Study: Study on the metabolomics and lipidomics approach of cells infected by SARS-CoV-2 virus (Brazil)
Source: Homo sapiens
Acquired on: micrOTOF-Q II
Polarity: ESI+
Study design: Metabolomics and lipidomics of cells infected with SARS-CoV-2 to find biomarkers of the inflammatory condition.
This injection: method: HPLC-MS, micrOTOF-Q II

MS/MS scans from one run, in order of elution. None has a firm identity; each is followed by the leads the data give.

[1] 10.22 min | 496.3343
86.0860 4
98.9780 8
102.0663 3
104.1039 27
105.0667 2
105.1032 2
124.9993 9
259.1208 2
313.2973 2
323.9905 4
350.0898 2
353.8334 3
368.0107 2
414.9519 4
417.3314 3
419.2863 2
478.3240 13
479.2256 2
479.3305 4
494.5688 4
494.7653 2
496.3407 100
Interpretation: Ion formula probably C24H51NO7P+.

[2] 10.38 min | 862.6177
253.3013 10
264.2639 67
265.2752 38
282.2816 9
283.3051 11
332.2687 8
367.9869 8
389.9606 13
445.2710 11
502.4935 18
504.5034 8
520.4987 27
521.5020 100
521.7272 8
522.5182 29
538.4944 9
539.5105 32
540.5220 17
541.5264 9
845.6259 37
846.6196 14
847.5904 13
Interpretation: The ion is C46H88NO13+.

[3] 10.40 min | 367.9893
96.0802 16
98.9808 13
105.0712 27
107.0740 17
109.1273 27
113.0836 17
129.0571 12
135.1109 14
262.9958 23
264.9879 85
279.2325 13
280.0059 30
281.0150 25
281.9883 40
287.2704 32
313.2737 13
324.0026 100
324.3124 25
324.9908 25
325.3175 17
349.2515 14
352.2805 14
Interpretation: Neutral losses: CO2 to 324.0026, C3H2O3 to 281.9883. Low-mass fragments fit 135.1109 C5H15N2O2+, 96.0802 C6H10N+. Formula: undetermined. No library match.

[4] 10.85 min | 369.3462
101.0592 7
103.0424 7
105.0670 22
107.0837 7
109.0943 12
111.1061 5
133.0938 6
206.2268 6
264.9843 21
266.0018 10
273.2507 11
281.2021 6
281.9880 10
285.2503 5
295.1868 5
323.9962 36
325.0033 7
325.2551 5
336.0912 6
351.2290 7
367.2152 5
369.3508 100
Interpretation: Formula: undetermined. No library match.

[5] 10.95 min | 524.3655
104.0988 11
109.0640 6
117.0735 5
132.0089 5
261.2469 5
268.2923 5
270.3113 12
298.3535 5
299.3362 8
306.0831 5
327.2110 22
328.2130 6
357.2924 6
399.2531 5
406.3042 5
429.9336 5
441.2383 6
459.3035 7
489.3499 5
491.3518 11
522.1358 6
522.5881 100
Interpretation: Ion formula probably C26H55NO7P+. This scan alone may not settle the call. Much of the strong signal is not assigned to this ion.

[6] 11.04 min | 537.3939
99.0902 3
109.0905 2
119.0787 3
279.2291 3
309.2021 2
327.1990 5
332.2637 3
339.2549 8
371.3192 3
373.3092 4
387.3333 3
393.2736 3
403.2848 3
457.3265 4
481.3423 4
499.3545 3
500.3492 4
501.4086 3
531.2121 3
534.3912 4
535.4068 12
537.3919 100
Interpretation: Low-mass fragments fit 99.0902 C5H11N2+. Formula: undetermined. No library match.

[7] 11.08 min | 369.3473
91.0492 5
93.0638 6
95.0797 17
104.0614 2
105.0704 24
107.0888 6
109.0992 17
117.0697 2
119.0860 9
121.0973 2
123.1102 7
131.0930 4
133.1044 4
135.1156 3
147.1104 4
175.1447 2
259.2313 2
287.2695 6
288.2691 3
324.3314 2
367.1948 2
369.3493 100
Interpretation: Low-mass fragments fit 119.0860 C9H11+, 117.0697 C9H9+, 105.0704 C8H9+. Formula: undetermined. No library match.

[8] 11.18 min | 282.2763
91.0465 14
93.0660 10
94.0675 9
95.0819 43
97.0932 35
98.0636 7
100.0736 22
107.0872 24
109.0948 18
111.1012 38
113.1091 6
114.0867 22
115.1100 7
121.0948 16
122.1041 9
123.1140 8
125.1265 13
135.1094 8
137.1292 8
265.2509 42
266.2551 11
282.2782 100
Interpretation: Ion formula probably C18H36NO+. Much of the strong signal is not assigned to this ion.
